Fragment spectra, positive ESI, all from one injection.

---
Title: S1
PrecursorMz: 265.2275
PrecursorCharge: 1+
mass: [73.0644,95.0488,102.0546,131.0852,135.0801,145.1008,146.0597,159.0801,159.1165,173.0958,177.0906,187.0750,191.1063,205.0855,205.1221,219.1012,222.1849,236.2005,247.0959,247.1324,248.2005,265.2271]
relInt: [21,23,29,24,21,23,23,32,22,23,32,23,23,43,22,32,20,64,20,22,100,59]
annotation: ["C4H9O+ (loss of C12H20N2)","C6H7O+ (loss of C10H22N2)",null,"C10H11+ (loss of C6H18N2O)","C9H11O+ (loss of C7H18N2)","C11H13+ (loss of C5H16N2O)",null,null,null,null,null,null,null,null,null,null,"C14H24NO+ (loss of C2H5N)","C15H26NO+ (loss of CH3N)",null,null,"C16H26NO+ (loss of NH3)","C16H29N2O+ precursor"]
The ion is C16H29N2O+. A better scan would help confirm this. RT = 5.0 min

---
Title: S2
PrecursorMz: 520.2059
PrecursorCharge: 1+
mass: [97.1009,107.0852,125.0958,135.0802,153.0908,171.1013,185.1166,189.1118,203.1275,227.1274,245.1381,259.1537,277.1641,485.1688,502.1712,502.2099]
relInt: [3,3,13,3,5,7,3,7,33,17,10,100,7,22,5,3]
annotation: [null,null,"C8H13O+",null,"C9H13O2+","C9H15O3+",null,"C9H17O4+","C10H19O4+","C12H19O4+","C12H21O5+","C13H23O5+","C13H25O6+","C19H33O12S+ (loss of H2O + NH3)",null,null]
Likely formula C19H34O13S ([M+NH4]+, ion C19H38NO13S+). Class: Glycerolipids. RT = 5.0 min.
Chance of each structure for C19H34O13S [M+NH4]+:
- COC(=O)CCCCCCCC(=O)OCC(O)COC1OC(CS(=O)(=O)O)C(O)C(O)C1O (in silico) (0.15)
- COC(=O)CCCCCCCC(=O)OCC(CO)OC1OC(CS(=O)(=O)O)C(O)C(O)C1O (in silico) (0.03)
- none of these (0.82)

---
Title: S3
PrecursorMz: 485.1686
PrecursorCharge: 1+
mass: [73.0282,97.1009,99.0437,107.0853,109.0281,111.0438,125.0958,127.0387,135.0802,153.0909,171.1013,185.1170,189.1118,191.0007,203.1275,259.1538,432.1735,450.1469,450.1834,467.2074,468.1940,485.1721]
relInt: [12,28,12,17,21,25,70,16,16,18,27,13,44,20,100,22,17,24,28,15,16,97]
Small ions: 171.1013 C9H15O3+, 153.0909 C9H13O2+, 135.0802 C9H11O+, 127.0387 C6H7O3+, 125.0958 C8H13O+, 111.0438 C6H7O2+, 109.0281 C6H5O2+, 107.0853 C8H11+, 99.0437 C5H7O2+, 97.1009 C7H13+, 73.0282 C3H5O2+. Ranked ion formulas (unconfirmed): C19H33O12S+ 0.09. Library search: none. RT = 5.0 min

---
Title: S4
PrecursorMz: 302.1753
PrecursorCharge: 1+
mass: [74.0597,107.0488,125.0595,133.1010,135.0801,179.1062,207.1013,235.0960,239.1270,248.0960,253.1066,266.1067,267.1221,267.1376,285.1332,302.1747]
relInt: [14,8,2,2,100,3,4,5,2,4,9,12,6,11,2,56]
annotation: ["C3H8NO+","C7H7O+ (loss of C11H17NO2)",null,null,"C9H11O+ (loss of C9H13NO2)",null,"C12H15O3+ (loss of C6H9N)",null,null,null,null,null,null,"C18H19O2+ (loss of H2O + NH3)",null,"C18H24NO3+ precursor"]
Tentatively 4-[2-[4-(3-amino-2-hydroxypropoxy)phenyl]propan-2-yl]phenol, CC(C)(c1ccc(O)cc1)c1ccc(OCC(O)CN)cc1 or a related isomer (C18H23NO3, [M+H]+). RT = 5.1 min.
Chance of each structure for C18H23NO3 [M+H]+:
- 4-[2-[4-(3-amino-2-hydroxypropoxy)phenyl]propan-2-yl]phenol, CC(C)(c1ccc(O)cc1)c1ccc(OCC(O)CN)cc1 (0.37)
- none of these (0.63)

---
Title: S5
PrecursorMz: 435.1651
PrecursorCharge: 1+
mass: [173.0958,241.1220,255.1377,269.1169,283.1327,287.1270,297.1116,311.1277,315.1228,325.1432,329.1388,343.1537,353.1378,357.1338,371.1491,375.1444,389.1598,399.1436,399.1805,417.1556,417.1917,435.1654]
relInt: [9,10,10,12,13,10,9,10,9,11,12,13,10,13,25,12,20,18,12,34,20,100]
annotation: ["C12H13O+","C16H17O2+ (loss of C6H10O7)","C17H19O2+ (loss of C5H8O7)","C17H17O3+ (loss of C5H10O6)","C18H19O3+ (loss of C4H8O6)","C17H19O4+ (loss of C5H8O5)","C18H17O4+ (loss of C4H10O5)","C19H19O4+ (loss of C3H8O5)","C18H19O5+ (loss of C4H8O4)","C20H21O4+ (loss of C2H6O5)",null,"C20H23O5+ (loss of C2H4O4)","C21H21O5+ (loss of CH6O4)",null,"C21H23O6+ (loss of CH2O2 + H2O)",null,"C21H25O7+ (loss of CH2O2)","C22H23O7+ (loss of 2 H2O)",null,null,null,"C22H27O9+ precursor"]
Likely formula C22H26O9 ([M+H]+, ion C22H27O9+). RT = 5.1 min

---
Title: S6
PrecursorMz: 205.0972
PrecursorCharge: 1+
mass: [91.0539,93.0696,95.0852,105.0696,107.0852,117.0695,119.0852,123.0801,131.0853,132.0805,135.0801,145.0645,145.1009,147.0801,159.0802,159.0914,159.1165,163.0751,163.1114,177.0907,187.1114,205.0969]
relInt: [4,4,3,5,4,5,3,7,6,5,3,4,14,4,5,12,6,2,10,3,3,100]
annotation: ["C7H7+ (loss of C4H6N2O2)","C7H9+ (loss of C4H4N2O2)","C7H11+ (loss of C4H2N2O2)","C8H9+ (loss of C3H4N2O2)","C8H11+ (loss of C3H2N2O2)","C9H9+ (loss of C2H4N2O2)","C9H11+ (loss of C2H2N2O2)","C8H11O+ (loss of C3H2N2O)","C10H11+ (loss of CH2N2O2)","C9H10N+ (loss of C2H3NO2)","C9H11O+ (loss of C2H2N2O)","C10H9O+ (loss of CH4N2O)",null,"C10H11O+ (loss of CH2N2O)",null,"C10H11N2+ (loss of CH2O2)",null,"C10H11O2+ (loss of CH2N2)",null,null,null,"C11H13N2O2+ precursor"]
Likely formula C11H12N2O2 ([M+H]+, ion C11H13N2O2+). RT = 5.2 min

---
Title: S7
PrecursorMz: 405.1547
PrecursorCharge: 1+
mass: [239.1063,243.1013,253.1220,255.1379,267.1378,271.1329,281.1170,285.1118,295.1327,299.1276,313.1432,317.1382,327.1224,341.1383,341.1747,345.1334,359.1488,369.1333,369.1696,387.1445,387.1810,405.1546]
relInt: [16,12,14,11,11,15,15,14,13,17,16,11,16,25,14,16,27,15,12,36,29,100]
Reads as calcium adduct ion (CaC15H29N2O8+). RT = 5.2 min

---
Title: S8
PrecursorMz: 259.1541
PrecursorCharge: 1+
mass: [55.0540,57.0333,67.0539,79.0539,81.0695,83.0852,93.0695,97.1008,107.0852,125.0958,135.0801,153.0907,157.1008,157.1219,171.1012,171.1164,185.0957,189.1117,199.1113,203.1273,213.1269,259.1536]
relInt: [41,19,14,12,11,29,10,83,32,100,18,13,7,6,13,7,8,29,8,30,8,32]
annotation: ["C4H7+","C3H5O+","C5H7+ (loss of C8H16O5)","C6H7+ (loss of C7H16O5)","C6H9+ (loss of C7H14O5)","C6H11+ (loss of C7H12O5)","C7H9+ (loss of C6H14O5)","C7H13+ (loss of C6H10O5)","C8H11+ (loss of C5H12O5)","C8H13O+ (loss of C5H10O4)","C9H11O+ (loss of C4H12O4)","C9H13O2+ (loss of C4H10O3)","C12H13+ (loss of CH10O5)","C9H17O2+ (loss of C4H6O3)","C9H15O3+ (loss of C4H8O2)",null,null,"C9H17O4+ (loss of C4H6O)",null,"C10H19O4+ (loss of C3H4O)",null,"C13H23O5+ precursor"]
Likely formula C13H22O5 ([M+H]+, ion C13H23O5+). RT = 5.2 min.
Chance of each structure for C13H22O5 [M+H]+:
- COC(=O)CCCCCCCC(=O)OCC1CO1 (in silico) (0.05)
- 9-[(3-methyloxiran-2-yl)methoxy]-9-oxononanoic acid, CC1OC1COC(=O)CCCCCCCC(=O)O (0.04)
- 10-(oxiran-2-ylmethoxy)-10-oxodecanoic acid, O=C(O)CCCCCCCCC(=O)OCC1CO1 (0.03)
- none of these (0.88)

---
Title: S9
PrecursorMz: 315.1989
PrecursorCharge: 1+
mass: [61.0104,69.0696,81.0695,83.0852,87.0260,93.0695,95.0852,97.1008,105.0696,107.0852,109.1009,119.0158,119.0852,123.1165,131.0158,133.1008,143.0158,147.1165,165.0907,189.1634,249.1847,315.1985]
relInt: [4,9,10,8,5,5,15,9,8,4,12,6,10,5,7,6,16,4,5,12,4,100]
Ranked ion formulas (unconfirmed): C17H31O3S+ 0.60. Under C17H31O3S+: assigned ions: 249.1847 C16H25O2+, 189.1634 C14H21+, 165.0907 C10H13O2+, 147.1165 C11H15+, 143.0158 C6H7O2S+, 133.1008 C10H13+, 131.0158 C5H7O2S+, 123.1165 C9H15+, 119.0852 C9H11+, 119.0158 C4H7O2S+, 109.1009 C8H13+, 107.0852 C8H11+, 105.0696 C8H9+, 97.1008 C7H13+, 95.0852 C7H11+, 93.0695 C7H9+, 87.0260 C4H7S+, 83.0852 C6H11+, 81.0695 C6H9+, 69.0696 C5H9+, 61.0104 C2H5S+. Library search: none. RT = 5.3 min

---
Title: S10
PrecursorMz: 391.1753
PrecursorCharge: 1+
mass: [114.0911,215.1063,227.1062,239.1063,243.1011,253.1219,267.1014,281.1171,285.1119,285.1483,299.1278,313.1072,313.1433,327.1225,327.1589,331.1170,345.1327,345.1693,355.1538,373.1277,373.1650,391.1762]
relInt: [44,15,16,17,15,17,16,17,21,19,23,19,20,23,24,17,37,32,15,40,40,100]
annotation: [null,"C14H15O2+ (loss of C7H12O5)","C15H15O2+ (loss of C6H12O5)","C16H15O2+ (loss of C5H12O5)","C15H15O3+ (loss of C6H12O4)","C17H17O2+ (loss of C4H10O5)",null,"C18H17O3+ (loss of C3H10O4)","C17H17O4+ (loss of C4H10O3)","C18H21O3+ (loss of C3H6O4)","C18H19O4+ (loss of C3H8O3)","C18H17O5+ (loss of C3H10O2)","C19H21O4+ (loss of C2H6O3)","C19H19O5+ (loss of C2H8O2)","C20H23O4+ (loss of CH2O2 + H2O)","C18H19O6+ (loss of C3H8O)","C19H21O6+ (loss of C2H6O)","C20H25O5+ (loss of CH2O2)","C21H23O5+ (loss of 2 H2O)",null,null,"C21H27O7+ precursor"]
Likely formula C21H26O7 ([M+H]+, ion C21H27O7+). RT = 5.3 min

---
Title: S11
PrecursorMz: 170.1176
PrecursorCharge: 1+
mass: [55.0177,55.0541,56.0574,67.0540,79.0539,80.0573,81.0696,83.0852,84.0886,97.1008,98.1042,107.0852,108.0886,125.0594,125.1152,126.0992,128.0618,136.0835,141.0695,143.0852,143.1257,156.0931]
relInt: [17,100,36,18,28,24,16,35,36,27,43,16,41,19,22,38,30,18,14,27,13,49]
The ion is C9H16NO2+. May be an in-source fragment. Much of the strong signal is not assigned to this ion. RT = 5.3 min

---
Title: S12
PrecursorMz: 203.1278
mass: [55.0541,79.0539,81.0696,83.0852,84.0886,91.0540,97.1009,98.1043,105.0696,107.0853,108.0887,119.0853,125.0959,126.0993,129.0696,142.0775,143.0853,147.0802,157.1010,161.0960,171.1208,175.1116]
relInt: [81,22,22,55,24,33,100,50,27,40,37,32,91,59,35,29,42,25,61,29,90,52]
Tentatively COC(=O)CCCCCCCC(=O)O or a related isomer (C10H18O4, [M+H]+). RT = 5.4 min

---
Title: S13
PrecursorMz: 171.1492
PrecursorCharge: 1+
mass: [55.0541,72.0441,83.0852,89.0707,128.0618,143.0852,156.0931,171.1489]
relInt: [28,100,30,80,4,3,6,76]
annotation: ["C4H7+ (loss of C5H12N2O)","C3H6NO+ (loss of C6H13N)","C6H11+ (loss of C3H8N2O)","C3H9N2O+ (loss of C6H10)",null,null,null,"C9H19N2O+ precursor"]
Likely formula C9H18N2O ([M+H]+, ion C9H19N2O+). RT = 5.4 min.
Chance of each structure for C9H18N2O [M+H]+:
- 3-Cyclohexyl-1,1-dimethylurea, CN(C)C(=O)NC1CCCCC1 (0.28)
- none of these (0.72)

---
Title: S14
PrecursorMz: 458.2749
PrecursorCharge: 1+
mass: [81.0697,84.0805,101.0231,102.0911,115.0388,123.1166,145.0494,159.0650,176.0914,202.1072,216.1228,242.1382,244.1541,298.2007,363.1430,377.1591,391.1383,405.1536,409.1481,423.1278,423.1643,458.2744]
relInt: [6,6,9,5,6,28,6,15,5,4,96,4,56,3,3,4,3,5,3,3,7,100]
annotation: ["C6H9+","C5H10N+","C4H5O3+","C5H12NO+","C5H7O3+","C9H15+","C6H9O4+","C7H11O4+","C7H14NO4+","C9H16NO4+","C10H18NO4+",null,"C12H22NO4+",null,null,null,null,null,null,null,null,"C23H40NO8+ precursor"]
[M+H]+ of C23H39NO8; best candidate, uncertain: CCCOC(=O)CCC(=O)OC1CC(C)(C)N(CCOC(=O)CCC(=O)OC)C(C)(C)C1. Class: Carboxylic acids and derivatives. RT = 5.4 min.
Chance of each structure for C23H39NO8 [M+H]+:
- CCCOC(=O)CCC(=O)OC1CC(C)(C)N(CCOC(=O)CCC(=O)OC)C(C)(C)C1 (0.63)
- none of these (0.37)

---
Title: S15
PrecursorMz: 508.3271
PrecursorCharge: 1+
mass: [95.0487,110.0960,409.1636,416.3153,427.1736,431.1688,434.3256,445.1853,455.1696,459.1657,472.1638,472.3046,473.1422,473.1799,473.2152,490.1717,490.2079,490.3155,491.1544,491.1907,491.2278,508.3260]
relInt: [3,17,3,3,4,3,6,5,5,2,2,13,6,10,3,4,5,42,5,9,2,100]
annotation: ["C6H7O+","C7H12N+",null,"C26H42NO3+ (loss of C2H4O4)",null,null,"C26H44NO4+ (loss of C2H2O3)",null,null,null,null,"C28H42NO5+ (loss of 2 H2O)",null,null,null,null,null,"C28H44NO6+ (loss of H2O)",null,null,null,"C28H46NO7+ precursor"]
Best ion formula, uncertain: C28H46NO7+. RT = 5.5 min

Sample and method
MS platform: Orbitrap Fusion Lumos
Sample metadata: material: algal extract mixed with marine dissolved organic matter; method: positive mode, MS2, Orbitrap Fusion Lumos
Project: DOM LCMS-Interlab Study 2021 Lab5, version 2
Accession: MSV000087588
